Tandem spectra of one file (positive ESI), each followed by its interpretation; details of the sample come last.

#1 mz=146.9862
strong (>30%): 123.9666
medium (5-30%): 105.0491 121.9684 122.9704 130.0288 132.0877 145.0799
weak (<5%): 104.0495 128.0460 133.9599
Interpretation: Likely inorganic or metal-containing ion. Estimated probability 0.80. RT 8.4 min.

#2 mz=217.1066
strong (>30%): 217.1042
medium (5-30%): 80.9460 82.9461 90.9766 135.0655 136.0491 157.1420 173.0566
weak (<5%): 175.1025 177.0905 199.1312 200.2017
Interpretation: Likely inorganic or metal-containing ion. This scan alone may not settle the call. Estimated probability 0.66. RT 8.5 min.

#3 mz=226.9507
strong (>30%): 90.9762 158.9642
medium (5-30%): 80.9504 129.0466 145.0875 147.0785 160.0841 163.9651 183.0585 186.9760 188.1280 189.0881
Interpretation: Likely inorganic or metal-containing ion. Estimated probability 0.80. RT 8.7 min.

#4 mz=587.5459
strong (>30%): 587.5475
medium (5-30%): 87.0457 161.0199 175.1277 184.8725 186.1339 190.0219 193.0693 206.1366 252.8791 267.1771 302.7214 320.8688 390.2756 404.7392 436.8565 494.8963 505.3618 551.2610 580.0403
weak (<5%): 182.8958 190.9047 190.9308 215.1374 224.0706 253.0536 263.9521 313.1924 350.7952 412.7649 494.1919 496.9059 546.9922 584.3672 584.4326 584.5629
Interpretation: Ion formula probably C36H72N2NaO2+. This ion alone may not settle the call. RT 8.7 min.

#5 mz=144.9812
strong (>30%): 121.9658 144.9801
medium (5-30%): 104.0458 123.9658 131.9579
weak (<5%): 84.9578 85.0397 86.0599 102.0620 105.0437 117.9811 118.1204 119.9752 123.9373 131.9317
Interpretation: Likely inorganic or metal-containing ion. This scan alone may not settle the call. Estimated probability 0.73. RT 8.7 min.

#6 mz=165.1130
strong (>30%): 124.0868 [C6H10N3+ (C2H3N lost)]
medium (5-30%): 81.0395 125.0733 149.0884 165.1122 [C8H13N4+ precursor]
weak (<5%): 84.0439 85.0420 107.0536 118.9656 124.0527 148.0851
Interpretation: Ion formula probably C8H13N4+. This scan alone may not settle the call. Estimated probability 0.51. RT 8.6 min.

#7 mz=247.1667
strong (>30%): 124.0873 [C6H10N3+]
medium (5-30%): 107.9663 124.0635 125.0907 189.1065 206.1384 247.1700
weak (<5%): 80.9477 133.9762 135.1281 135.9677 144.0769 148.0867 149.0906 162.9082 164.0785 177.0249 230.0217 232.1350
Interpretation: Composition C12H19N6+; not identified further. This scan alone may not settle the call. Estimated probability 0.96. RT 8.5 min.

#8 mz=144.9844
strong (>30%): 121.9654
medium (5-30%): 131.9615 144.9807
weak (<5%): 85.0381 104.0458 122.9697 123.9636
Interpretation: Ion formula probably C5H2N2NaS+. This scan alone may not settle the call. Some main peaks are unassigned, so the spectrum may be mixed. RT 8.7 min.

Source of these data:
Acquired on: impact
Run type: blank
Method: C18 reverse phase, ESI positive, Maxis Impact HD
Title: Malawi Legume Study
